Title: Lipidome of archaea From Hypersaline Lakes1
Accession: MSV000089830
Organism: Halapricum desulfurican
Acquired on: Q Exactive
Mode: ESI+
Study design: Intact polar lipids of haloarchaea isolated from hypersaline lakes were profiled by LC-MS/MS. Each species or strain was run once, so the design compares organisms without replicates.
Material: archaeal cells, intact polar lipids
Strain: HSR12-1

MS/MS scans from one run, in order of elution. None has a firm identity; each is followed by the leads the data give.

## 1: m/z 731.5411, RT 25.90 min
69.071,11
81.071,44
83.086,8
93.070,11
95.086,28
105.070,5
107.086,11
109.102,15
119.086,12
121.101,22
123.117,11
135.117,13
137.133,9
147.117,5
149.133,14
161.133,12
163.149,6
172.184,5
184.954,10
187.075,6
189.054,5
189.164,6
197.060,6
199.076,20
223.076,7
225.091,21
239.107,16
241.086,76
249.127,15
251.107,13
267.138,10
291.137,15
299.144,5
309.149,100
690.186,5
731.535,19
Fragments with one fitting formula: 163.149 C12H19+, 161.133 C12H17+, 149.133 C11H17+, 147.117 C11H15+, 137.133 C10H17+, 135.117 C10H15+, 123.117 C9H15+, 121.101 C9H13+, 119.086 C9H11+, 109.102 C8H13+, 107.086 C8H11+, 95.086 C7H11+, 93.070 C7H9+, 83.086 C6H11+, 81.071 C6H9+, 69.071 C5H9+.

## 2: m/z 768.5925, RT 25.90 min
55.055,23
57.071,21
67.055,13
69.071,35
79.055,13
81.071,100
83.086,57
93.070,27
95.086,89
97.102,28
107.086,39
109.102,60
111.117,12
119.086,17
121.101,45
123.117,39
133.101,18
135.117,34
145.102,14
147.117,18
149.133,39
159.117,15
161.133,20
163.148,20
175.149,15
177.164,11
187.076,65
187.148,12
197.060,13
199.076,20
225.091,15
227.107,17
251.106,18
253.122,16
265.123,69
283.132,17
Ion C51H78NO4+, likely [M+NH4]+ of C51H74O4; structure open.
Peak assignments: m/z 55.055 C4H7+; m/z 57.071 C4H9+; m/z 67.055 C5H7+; m/z 69.071 C5H9+; m/z 79.055 C6H7+; m/z 81.071 C6H9+; m/z 83.086 C6H11+; m/z 93.070 C7H9+; m/z 95.086 C7H11+; m/z 97.102 C7H13+; m/z 107.086 C8H11+; m/z 109.102 C8H13+; m/z 111.117 C8H15+; m/z 119.086 C9H11+; m/z 121.101 C9H13+; m/z 123.117 C9H15+; m/z 133.101 C10H13+; m/z 135.117 C10H15+; m/z 145.102 C11H13+; m/z 147.117 C11H15+; m/z 149.133 C11H17+; m/z 159.117 C12H15+; m/z 161.133 C12H17+; m/z 163.148 C12H19+; m/z 175.149 C13H19+; m/z 177.164 C13H21+; m/z 187.076 C12H11O2+; m/z 187.148 C14H19+; m/z 197.060 C13H9O2+; m/z 199.076 C13H11O2+; m/z 227.107 C15H15O2+; m/z 265.123 C18H17O2+

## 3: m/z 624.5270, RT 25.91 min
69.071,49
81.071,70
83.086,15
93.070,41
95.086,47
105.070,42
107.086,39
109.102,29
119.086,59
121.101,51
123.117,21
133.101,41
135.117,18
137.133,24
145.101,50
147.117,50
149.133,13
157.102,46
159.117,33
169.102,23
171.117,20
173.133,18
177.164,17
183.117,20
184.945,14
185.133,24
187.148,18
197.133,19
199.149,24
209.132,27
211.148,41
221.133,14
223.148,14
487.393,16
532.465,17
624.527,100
Fragments with one fitting formula: 169.102 C13H13+, 157.102 C12H13+, 149.133 C11H17+, 137.133 C10H17+, 135.117 C10H15+, 133.101 C10H13+, 123.117 C9H15+, 121.101 C9H13+, 119.086 C9H11+, 109.102 C8H13+, 107.086 C8H11+, 105.070 C8H9+, 95.086 C7H11+, 93.070 C7H9+, 83.086 C6H11+, 81.071 C6H9+.

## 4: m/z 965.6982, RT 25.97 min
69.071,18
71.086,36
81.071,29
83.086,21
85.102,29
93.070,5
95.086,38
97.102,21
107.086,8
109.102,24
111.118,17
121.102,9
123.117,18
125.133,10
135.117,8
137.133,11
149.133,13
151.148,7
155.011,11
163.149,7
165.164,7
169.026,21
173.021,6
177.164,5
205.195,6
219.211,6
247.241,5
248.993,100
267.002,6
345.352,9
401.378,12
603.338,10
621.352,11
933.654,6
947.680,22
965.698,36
Fragments with one fitting formula: 163.149 C12H19+, 149.133 C11H17+, 137.133 C10H17+, 135.117 C10H15+, 125.133 C9H17+, 123.117 C9H15+, 121.102 C9H13+, 111.118 C8H15+, 109.102 C8H13+, 107.086 C8H11+, 97.102 C7H13+, 95.086 C7H11+, 93.070 C7H9+, 85.102 C6H13+, 83.086 C6H11+, 81.071 C6H9+, 71.086 C5H11+.

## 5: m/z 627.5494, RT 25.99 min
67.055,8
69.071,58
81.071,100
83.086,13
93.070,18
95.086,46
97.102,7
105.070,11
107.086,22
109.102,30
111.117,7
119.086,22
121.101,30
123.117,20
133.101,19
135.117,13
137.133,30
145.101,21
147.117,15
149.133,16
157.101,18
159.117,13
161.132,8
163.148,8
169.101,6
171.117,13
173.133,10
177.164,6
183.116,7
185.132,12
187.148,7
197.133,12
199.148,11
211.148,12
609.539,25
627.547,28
Fragments with one fitting formula: 163.148 C12H19+, 159.117 C12H15+, 157.101 C12H13+, 145.101 C11H13+, 133.101 C10H13+, 123.117 C9H15+, 121.101 C9H13+, 119.086 C9H11+, 109.102 C8H13+, 107.086 C8H11+, 105.070 C8H9+, 97.102 C7H13+, 95.086 C7H11+, 93.070 C7H9+, 83.086 C6H11+, 81.071 C6H9+, 67.055 C5H7+.

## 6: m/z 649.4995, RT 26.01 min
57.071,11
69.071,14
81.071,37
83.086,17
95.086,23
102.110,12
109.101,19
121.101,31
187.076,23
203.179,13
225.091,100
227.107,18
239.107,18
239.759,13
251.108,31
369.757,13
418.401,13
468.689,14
Tentatively menaquinone-7, CC(C)=CCCC(C)=CCCC(C)=CCCC(C)=CCCC(C)=CCCC(C)=CCCC(C)=CCC1=C(C)C(=O)c2ccccc2C1=O or a related isomer (C46H64O2, [M+H]+). Likely class: Prenol lipids.
Candidates for C46H64O2 [M+H]+, with the chance of each: menaquinone-7, CC(C)=CCCC(C)=CCCC(C)=CCCC(C)=CCCC(C)=CCCC(C)=CCCC(C)=CCC1=C(C)C(=O)c2ccccc2C1=O: 0.21; CC=C(CCC=C(C)CCC=C(C)CCC=C(C)CCC=C(C)CCC=C(C)CCC=C(C)C)CC1=C(C)C(=O)c2ccccc2C1=O: 0.05; CC(C)=CCCC(C)=CCCC(C)=CCCC(C)=CC(CC=C(C)CCC=C(C)CCC=C(C)C)C1=C(C)C(=O)c2ccccc2C1=O: 0.05; other: 0.69
Peak assignments: m/z 57.071 C4H9+; m/z 69.071 C5H9+; m/z 81.071 C6H9+; m/z 83.086 C6H11+; m/z 95.086 C7H11+; m/z 109.101 C8H13+; m/z 121.101 C9H13+; m/z 187.076 C12H11O2+; m/z 225.091 C15H13O2+; m/z 227.107 C15H15O2+; m/z 239.107 C16H15O2+; m/z 251.108 C17H15O2+

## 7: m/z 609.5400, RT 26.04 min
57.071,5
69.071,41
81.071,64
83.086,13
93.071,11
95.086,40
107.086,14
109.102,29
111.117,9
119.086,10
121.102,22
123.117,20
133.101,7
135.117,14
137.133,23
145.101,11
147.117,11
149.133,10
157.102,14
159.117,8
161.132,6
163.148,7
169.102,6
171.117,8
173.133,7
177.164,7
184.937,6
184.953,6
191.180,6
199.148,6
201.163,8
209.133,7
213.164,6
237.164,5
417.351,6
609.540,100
Tentative formulas, best first: C45H69+, score 0.64. Under C45H69+: fragments: 237.164 C18H21+, 209.133 C16H17+, 191.180 C14H23+, 177.164 C13H21+, 173.133 C13H17+, 171.117 C13H15+, 169.102 C13H13+, 163.148 C12H19+, 159.117 C12H15+, 157.102 C12H13+, 149.133 C11H17+, 147.117 C11H15+, 145.101 C11H13+, 137.133 C10H17+, 135.117 C10H15+, 133.101 C10H13+, 123.117 C9H15+, 121.102 C9H13+, 119.086 C9H11+, 111.117 C8H15+, 109.102 C8H13+, 107.086 C8H11+, 95.086 C7H11+, 93.071 C7H9+, 83.086 C6H11+, 81.071 C6H9+, 69.071 C5H9+, 57.071 C4H9+.

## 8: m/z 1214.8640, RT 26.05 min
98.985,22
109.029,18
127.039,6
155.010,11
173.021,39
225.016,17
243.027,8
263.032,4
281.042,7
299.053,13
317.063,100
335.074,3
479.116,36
Fragments with one fitting formula: 127.039 C6H7O3+, 109.029 C6H5O2+.

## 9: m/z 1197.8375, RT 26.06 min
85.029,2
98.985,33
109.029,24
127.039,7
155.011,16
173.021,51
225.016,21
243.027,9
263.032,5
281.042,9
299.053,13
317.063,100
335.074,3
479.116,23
Fragments with one fitting formula: 127.039 C6H7O3+, 109.029 C6H5O2+.

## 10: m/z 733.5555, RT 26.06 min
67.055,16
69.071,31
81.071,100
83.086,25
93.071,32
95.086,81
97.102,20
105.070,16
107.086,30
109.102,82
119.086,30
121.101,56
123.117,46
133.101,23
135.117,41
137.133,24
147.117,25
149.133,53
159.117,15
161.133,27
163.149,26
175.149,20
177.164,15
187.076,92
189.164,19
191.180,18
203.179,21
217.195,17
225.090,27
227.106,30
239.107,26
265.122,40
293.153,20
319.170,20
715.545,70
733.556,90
Ion formula probably C51H73O3+.
Peak assignments: m/z 67.055 C5H7+; m/z 69.071 C5H9+; m/z 81.071 C6H9+; m/z 83.086 C6H11+; m/z 93.071 C7H9+; m/z 95.086 C7H11+; m/z 97.102 C7H13+; m/z 105.070 C8H9+; m/z 107.086 C8H11+; m/z 109.102 C8H13+; m/z 119.086 C9H11+; m/z 121.101 C9H13+; m/z 123.117 C9H15+; m/z 133.101 C10H13+; m/z 135.117 C10H15+; m/z 137.133 C10H17+; m/z 147.117 C11H15+; m/z 149.133 C11H17+; m/z 159.117 C12H15+; m/z 161.133 C12H17+; m/z 163.149 C12H19+; m/z 175.149 C13H19+; m/z 177.164 C13H21+; m/z 187.076 C12H11O2+; m/z 189.164 C14H21+; m/z 191.180 C14H23+; m/z 217.195 C16H25+; m/z 239.107 C16H15O2+; m/z 319.170 C22H23O2+; m/z 733.556 C51H73O3+ (precursor)

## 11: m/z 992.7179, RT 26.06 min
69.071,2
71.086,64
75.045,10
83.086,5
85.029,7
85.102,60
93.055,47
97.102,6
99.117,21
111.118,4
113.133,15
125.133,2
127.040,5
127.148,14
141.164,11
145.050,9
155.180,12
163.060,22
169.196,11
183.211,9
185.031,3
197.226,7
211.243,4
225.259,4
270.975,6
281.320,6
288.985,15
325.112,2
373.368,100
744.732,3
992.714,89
Fragments with one fitting formula: 169.196 C12H25+, 155.180 C11H23+, 127.148 C9H19+, 113.133 C8H17+, 99.117 C7H15+, 97.102 C7H13+, 93.055 C3H9O3+, 85.102 C6H13+, 85.029 C4H5O2+, 75.045 C3H7O2+, 71.086 C5H11+.

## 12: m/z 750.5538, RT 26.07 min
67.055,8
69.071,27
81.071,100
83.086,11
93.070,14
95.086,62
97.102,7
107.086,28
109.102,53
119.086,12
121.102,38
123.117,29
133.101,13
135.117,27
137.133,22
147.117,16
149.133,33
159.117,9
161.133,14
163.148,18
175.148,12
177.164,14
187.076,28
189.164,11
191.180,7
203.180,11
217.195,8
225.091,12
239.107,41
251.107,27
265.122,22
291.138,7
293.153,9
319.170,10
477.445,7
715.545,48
Fragments with one fitting formula: 161.133 C12H17+, 135.117 C10H15+, 133.101 C10H13+, 123.117 C9H15+, 121.102 C9H13+, 119.086 C9H11+, 109.102 C8H13+, 107.086 C8H11+, 97.102 C7H13+, 95.086 C7H11+, 93.070 C7H9+, 83.086 C6H11+, 81.071 C6H9+, 67.055 C5H7+.

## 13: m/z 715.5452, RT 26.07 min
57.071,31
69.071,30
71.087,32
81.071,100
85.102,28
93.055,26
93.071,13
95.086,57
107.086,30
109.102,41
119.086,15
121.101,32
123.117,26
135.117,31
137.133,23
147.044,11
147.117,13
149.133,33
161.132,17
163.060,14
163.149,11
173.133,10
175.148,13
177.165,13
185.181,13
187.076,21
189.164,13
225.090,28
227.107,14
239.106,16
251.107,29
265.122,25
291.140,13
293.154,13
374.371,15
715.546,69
Ion formula probably C51H71O2+.
Peak assignments: m/z 57.071 C4H9+; m/z 69.071 C5H9+; m/z 71.087 C5H11+; m/z 81.071 C6H9+; m/z 85.102 C6H13+; m/z 93.071 C7H9+; m/z 95.086 C7H11+; m/z 107.086 C8H11+; m/z 109.102 C8H13+; m/z 119.086 C9H11+; m/z 121.101 C9H13+; m/z 123.117 C9H15+; m/z 135.117 C10H15+; m/z 137.133 C10H17+; m/z 147.044 C9H7O2+; m/z 147.117 C11H15+; m/z 149.133 C11H17+; m/z 161.132 C12H17+; m/z 163.149 C12H19+; m/z 173.133 C13H17+; m/z 175.148 C13H19+; m/z 177.165 C13H21+; m/z 187.076 C12H11O2+; m/z 189.164 C14H21+; m/z 251.107 C17H15O2+; m/z 291.140 C20H19O2+; m/z 293.154 C20H21O2+; m/z 715.546 C51H71O2+ (precursor)

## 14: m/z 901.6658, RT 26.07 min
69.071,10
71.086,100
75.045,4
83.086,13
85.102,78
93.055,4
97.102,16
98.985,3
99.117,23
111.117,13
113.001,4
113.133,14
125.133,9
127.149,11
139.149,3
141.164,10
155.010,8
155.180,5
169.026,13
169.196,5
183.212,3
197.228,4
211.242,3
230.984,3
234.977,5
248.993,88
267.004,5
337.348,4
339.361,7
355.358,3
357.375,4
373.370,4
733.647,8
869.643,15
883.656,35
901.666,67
Tentatively PGP-Me, COP(=O)(O)OCC(O)COP(=O)(O)OCC(COCCC(C)CCCC(C)CCCC(C)CCCC(C)C)OCCC(C)CCCC(C)CCCC(C)CCCC(C)C or a related isomer (C47H98O11P2, [M+H]+).
Candidates for C47H98O11P2 [M+H]+, with the chance of each: PGP-Me, COP(=O)(O)OCC(O)COP(=O)(O)OCC(COCCC(C)CCCC(C)CCCC(C)CCCC(C)C)OCCC(C)CCCC(C)CCCC(C)CCCC(C)C: 0.54; other: 0.46
Peak assignments: m/z 69.071 C5H9+; m/z 71.086 C5H11+; m/z 75.045 C3H7O2+; m/z 83.086 C6H11+; m/z 85.102 C6H13+; m/z 97.102 C7H13+; m/z 99.117 C7H15+; m/z 111.117 C8H15+; m/z 113.001 CH6O4P+; m/z 113.133 C8H17+; m/z 125.133 C9H17+; m/z 127.149 C9H19+; m/z 141.164 C10H21+; m/z 155.010 C3H8O5P+; m/z 155.180 C11H23+; m/z 169.026 C4H10O5P+; m/z 169.196 C12H25+; m/z 234.977 C3H9O8P2+; m/z 267.004 C4H13O9P2+; m/z 357.375 C23H49O2+; m/z 373.370 C23H49O3+; m/z 869.643 C46H95O10P2+ loss of CH4O; m/z 901.666 C47H99O11P2+ (precursor)

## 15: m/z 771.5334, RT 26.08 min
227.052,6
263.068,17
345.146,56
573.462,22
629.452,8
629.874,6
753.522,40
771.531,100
Ion formula C51H72NaO4+; adduct and structure open. This ion alone may not settle the call.

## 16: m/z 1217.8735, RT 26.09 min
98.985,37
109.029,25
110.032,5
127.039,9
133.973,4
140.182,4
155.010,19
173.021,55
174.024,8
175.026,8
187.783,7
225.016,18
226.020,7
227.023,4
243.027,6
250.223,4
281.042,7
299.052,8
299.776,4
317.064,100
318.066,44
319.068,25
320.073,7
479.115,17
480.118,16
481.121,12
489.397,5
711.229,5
Fragments with one fitting formula: 127.039 C6H7O3+, 109.029 C6H5O2+.
